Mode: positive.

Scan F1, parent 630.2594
{160.096, 999} (C7H14NO3+)
{142.087, 568} (C7H12NO2+)
{152.058, 317}
{161.098, 202}
{129.054, 184} (C6H9O3+)
{125.060, 183} (C7H9O2+)
{630.257, 120} (precursor)
{288.069, 98} (C11H14NO8+)
{85.028, 94} (C4H5O2+)
{127.040, 86} (C6H7O3+)
{322.149, 85} (C13H24NO8+)
{304.139, 76} (C13H22NO7+)
{143.087, 73}
{109.027, 59} (C6H5O2+)
Best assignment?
Ion formula probably C25H44NO17+. (p = 0.82). It comes off at 44 s.

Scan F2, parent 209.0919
{146.060, 999} (C9H8NO+ (CH5NO2 lost))
{118.066, 663} (C8H8N+ (C2H5NO3 lost))
{120.046, 655}
{132.045, 487} (C8H6NO+ (C2H7NO2 lost))
{136.075, 305} (C8H10NO+ (C2H3NO2 lost))
{91.057, 160}
{92.052, 143}
{94.067, 141}
{147.061, 141}
{121.047, 138}
{117.058, 134}
{104.050, 129} (C7H6N+)
{119.068, 111}
{120.082, 98}
Which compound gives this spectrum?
Ion formula probably C10H13N2O3+. Another ion of the same compound would help confirm this. (p = 0.60). It comes off at 58 s.

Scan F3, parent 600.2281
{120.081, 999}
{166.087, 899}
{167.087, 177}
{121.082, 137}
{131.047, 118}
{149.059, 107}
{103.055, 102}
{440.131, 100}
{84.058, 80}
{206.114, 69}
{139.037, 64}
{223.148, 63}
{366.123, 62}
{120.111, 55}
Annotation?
Small ions: 120.081 C8H10N+, 103.055 C8H7+. Commonly read as 120.081 (phenylalanine immonium), though other structures fit. No formula scored well. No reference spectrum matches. It comes off at 64 s.

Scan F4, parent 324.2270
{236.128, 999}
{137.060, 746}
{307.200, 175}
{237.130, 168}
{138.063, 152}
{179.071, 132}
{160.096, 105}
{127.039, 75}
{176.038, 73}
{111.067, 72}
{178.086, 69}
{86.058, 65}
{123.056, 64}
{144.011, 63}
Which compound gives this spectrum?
Mass differences fit NH3 to 307.200. Ranked ion formulas (unconfirmed): C17H30N3O3+, score 0.87. Top candidate: [M+H]+ of C17H29N3O3. Assuming C17H30N3O3+: fragments: 307.200 C17H27N2O3+, 236.128 C13H18NO3+, 179.071 C10H11O3+, 178.086 C10H12NO2+, 160.096 C7H14NO3+, 137.060 C8H9O2+, 127.039 C6H7O3+, 123.056 C6H7N2O+. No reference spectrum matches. It comes off at 73 s.

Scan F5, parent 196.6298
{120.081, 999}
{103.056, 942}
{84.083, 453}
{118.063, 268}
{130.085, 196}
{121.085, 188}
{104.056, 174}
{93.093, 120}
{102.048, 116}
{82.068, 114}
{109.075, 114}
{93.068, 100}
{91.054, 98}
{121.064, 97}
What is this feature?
No formula scored well. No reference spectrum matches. It comes off at 82 s.

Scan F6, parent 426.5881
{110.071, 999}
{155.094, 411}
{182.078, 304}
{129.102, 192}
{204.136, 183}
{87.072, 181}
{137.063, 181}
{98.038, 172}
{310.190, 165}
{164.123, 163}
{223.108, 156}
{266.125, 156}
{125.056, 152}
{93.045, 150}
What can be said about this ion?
No formula scored well. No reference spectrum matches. It comes off at 82 s.

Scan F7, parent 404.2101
{202.080, 999}
{157.059, 675}
{115.049, 427} (C4H7N2O2+)
{174.085, 359}
{270.142, 335}
{185.054, 271}
{200.136, 254}
{183.111, 203} (C7H13N5O+•)
{203.139, 186} (C9H19N2O3+)
{86.097, 177} (C5H12N+)
{167.043, 145}
{155.116, 124}
{184.072, 110} (C7H10N3O3+)
{252.133, 88} (C12H18N3O3+)
Annotation?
Likely formula C16H29N5O7 ([M+H]+, ion C16H30N5O7+). (p = 0.97). It comes off at 99 s.
Chance of each structure for C16H29N5O7 [M+H]+: CC(C)CC(NC(=O)C(CC(N)=O)NC(=O)C(N)CO)C(=O)NC(C)C(=O)O (in silico) 0.12 | CCC(C)C(NC(=O)C(CC(N)=O)NC(=O)C(N)CO)C(=O)NC(C)C(=O)O (in silico) 0.04 | other 0.84

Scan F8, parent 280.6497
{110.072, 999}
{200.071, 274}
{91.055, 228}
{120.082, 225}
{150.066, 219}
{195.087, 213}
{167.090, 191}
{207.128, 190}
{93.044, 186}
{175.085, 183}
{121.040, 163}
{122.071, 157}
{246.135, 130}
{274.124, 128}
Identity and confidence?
No formula scored well. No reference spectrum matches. It comes off at 122 s.

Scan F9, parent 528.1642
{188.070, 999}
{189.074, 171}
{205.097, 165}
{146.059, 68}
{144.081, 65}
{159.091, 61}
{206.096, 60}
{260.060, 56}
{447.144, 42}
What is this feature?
Small ions: 159.091 C10H11N2+, 144.081 C10H10N+. No formula scored well. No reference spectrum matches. It comes off at 146 s.

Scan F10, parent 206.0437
{178.049, 999} (C9H8NO3+ (CO lost))
{160.039, 594} (C9H6NO2+ (CH2O2 lost))
{118.066, 193} (C8H8N+ (C2O4 lost))
{179.051, 171}
{105.034, 164} (C7H5O+)
{132.044, 143} (C8H6NO+ (C2H2O3 lost))
{146.056, 124}
{161.059, 110}
{161.041, 109}
{144.077, 100}
{143.071, 97}
{150.054, 93} (C8H8NO2+ (C2O2 lost))
{131.926, 90}
{92.058, 81}
What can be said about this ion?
Likely formula C10H7NO4 ([M+H]+, ion C10H8NO4+). (p = 0.74). It comes off at 205 s.
Chance of each structure for C10H7NO4 [M+H]+: xanthurenic acid, O=C(O)c1cc(O)c2cccc(O)c2n1 0.09 | 6-hydroxykynurenic acid, O=C(O)c1cc(=O)c2cc(O)ccc2[nH]1 0.04 | other 0.87

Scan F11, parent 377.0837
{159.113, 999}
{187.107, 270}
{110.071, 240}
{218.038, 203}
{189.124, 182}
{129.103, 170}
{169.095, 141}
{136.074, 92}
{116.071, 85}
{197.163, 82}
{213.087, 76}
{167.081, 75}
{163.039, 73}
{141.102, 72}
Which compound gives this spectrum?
Small ions: 116.071 C5H10NO2+. No formula scored well. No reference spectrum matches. It comes off at 220 s.

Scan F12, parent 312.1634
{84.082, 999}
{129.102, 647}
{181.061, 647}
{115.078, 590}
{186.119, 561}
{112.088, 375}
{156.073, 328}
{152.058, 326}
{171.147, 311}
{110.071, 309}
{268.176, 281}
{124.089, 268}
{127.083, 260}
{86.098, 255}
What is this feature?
No formula scored well. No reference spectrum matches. It comes off at 221 s.

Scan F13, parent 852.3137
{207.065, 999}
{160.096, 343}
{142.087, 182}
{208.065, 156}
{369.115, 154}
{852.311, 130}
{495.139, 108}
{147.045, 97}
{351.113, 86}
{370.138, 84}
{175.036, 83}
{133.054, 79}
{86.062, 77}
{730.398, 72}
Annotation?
Small ions: 142.087 C7H12NO2+. No formula scored well. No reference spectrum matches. It comes off at 248 s.

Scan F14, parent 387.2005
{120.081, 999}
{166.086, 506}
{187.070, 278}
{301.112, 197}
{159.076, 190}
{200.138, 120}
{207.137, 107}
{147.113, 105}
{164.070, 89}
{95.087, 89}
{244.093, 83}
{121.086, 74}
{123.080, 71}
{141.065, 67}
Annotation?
Mass differences fit C6H12O6 to 207.137. Small ions: 141.065 C6H9N2O2+, 120.081 C8H10N+. Commonly read as 120.081 (phenylalanine immonium), though other structures fit. No formula scored well. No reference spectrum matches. It comes off at 271 s.

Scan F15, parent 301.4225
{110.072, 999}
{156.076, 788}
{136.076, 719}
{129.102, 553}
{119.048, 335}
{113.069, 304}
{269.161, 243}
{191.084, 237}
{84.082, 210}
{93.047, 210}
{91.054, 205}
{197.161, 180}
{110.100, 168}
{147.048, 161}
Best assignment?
Small ions: 91.054 C7H7+. Commonly read as 91.054 (benzyl or tropylium), though other structures fit. No formula scored well. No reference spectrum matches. It comes off at 279 s.

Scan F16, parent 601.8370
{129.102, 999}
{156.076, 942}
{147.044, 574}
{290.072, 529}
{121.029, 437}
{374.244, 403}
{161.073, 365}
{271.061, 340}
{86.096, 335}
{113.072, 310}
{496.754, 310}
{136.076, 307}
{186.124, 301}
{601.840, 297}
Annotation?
Small ions: 156.076 C6H10N3O2+, 136.076 C8H10NO+, 86.096 C5H12N+. Commonly read as 136.076 (tyrosine immonium), 86.096 (leucine or isoleucine immonium), though other structures fit. No formula scored well. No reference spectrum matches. It comes off at 279 s.

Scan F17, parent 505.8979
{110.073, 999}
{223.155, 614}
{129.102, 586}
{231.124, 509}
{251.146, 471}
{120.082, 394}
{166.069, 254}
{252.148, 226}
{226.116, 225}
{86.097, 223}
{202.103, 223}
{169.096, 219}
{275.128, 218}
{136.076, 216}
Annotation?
Small ions: 86.097 C5H12N+. Commonly read as 86.097 (leucine or isoleucine immonium), though other structures fit. No formula scored well. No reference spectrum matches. It comes off at 280 s.

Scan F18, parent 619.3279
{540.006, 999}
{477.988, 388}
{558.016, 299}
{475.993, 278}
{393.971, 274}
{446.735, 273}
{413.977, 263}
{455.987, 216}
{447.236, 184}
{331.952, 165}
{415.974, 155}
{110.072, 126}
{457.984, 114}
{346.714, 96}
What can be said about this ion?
No formula scored well. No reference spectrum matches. It comes off at 283 s.

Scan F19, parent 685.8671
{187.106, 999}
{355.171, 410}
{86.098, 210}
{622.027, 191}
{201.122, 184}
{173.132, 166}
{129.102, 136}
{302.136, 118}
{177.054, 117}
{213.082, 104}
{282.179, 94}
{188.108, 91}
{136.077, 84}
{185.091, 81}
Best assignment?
No formula scored well. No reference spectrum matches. It comes off at 286 s.

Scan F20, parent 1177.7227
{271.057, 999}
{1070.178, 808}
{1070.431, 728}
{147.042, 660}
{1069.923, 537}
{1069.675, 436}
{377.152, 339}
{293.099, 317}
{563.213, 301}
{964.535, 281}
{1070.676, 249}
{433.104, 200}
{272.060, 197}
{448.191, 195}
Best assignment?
No formula scored well. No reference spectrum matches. It comes off at 328 s.

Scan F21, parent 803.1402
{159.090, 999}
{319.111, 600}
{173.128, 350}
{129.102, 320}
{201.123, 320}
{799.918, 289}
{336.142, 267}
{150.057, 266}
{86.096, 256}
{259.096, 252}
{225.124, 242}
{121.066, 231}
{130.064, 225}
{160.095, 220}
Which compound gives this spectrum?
Small ions: 86.096 C5H12N+. Commonly read as 86.096 (leucine or isoleucine immonium), though other structures fit. No formula scored well. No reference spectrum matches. It comes off at 339 s.

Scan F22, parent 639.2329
{351.086, 999} (C20H15O6+)
{504.166, 185} (C28H26NO8+)
{308.068, 174} (C18H12O5+•)
{352.089, 170}
{175.037, 91}
{311.092, 89} (C18H15O5+)
{325.105, 71} (C19H17O5+)
{486.152, 68} (C28H24NO7+)
{340.116, 64} (C19H18NO5+)
{121.027, 62}
{162.053, 61}
{339.110, 60}
{341.102, 59} (C19H17O6+)
{177.055, 53} (C10H9O3+)
What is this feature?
Likely formula C36H34N2O9 ([M+H]+, ion C36H35N2O9+). (p = 0.79). It comes off at 357 s.
Chance of each structure: Tribulusamide B, COc1cc(C2Oc3c(OC)cc(C=CC(=O)NCCc4ccc(O)cc4)cc3C2C(=O)NCC(=O)c2ccc(O)cc2)ccc1O as [M+H]+ 0.14 | COc1cc(C=C(C(=O)NCC(O)c2ccc(O)cc2)c2cc(C=CC(=O)NCC(O)c3ccc(O)cc3)cc(OC)c2O)ccc1O as [M+H-H2O]+ (in silico) 0.04 | COc1cc(C=C(C(=O)NCCc2ccc(O)cc2)c2cc(C=CC(=O)NCC(=O)c3ccc(O)cc3)cc(OC)c2O)ccc1O as [M+H]+ (in silico) 0.03 | other 0.79

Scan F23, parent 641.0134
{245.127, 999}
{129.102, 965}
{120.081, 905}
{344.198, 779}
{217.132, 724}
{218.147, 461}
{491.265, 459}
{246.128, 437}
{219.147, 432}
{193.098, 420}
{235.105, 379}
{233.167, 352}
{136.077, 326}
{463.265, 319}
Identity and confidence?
Small ions: 136.077 C8H10NO+, 120.081 C8H10N+. Commonly read as 136.077 (tyrosine immonium), 120.081 (phenylalanine immonium), though other structures fit. No formula scored well. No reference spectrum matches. It comes off at 361 s.

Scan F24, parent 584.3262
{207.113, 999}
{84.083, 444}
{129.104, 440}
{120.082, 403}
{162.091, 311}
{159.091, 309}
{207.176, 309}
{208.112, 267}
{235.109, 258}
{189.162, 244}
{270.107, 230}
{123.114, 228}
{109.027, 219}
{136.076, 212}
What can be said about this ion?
Small ions: 159.091 C10H11N2+, 136.076 C8H10NO+. Commonly read as 159.091 (tryptophan immonium), 136.076 (tyrosine immonium), though other structures fit. No formula scored well. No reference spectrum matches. It comes off at 366 s.

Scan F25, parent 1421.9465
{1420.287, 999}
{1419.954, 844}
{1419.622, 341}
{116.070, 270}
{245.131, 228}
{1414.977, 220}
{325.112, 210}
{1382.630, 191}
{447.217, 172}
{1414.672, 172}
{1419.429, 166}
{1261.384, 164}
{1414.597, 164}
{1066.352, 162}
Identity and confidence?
Small ions: 116.070 C5H10NO2+. No formula scored well. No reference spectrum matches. It comes off at 377 s.

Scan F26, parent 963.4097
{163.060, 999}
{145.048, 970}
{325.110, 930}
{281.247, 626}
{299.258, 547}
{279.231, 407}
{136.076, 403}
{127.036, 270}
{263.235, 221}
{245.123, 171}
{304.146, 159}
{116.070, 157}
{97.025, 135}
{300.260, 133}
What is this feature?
Small ions: 116.070 C5H10NO2+. No formula scored well. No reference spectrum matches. It comes off at 385 s.

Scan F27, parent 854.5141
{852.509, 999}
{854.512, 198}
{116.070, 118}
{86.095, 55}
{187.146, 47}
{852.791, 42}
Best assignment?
Small ions: 116.070 C5H10NO2+, 86.095 C5H12N+. No formula scored well. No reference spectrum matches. It comes off at 390 s.

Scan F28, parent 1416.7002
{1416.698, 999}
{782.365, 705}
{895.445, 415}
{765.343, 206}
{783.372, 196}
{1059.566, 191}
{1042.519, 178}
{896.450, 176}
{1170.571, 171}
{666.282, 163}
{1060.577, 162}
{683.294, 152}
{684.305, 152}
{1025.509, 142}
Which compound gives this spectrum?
No formula scored well. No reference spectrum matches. It comes off at 392 s.

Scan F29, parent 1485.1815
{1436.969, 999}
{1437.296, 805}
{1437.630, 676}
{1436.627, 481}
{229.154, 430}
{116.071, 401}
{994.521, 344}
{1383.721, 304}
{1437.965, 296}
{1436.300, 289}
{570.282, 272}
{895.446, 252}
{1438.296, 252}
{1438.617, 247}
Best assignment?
Small ions: 116.071 C5H10NO2+. No formula scored well. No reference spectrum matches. It comes off at 401 s.

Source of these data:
Organism: Solanum tuberosum
Acquired on: maXis Impact
Study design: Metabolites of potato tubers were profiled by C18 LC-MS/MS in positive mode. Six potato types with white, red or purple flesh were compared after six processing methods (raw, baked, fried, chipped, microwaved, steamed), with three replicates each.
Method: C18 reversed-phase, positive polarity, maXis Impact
Flesh color: Red
Treatment: Microwaved
Material: potato tuber
Strain: Mountain Rose
Study: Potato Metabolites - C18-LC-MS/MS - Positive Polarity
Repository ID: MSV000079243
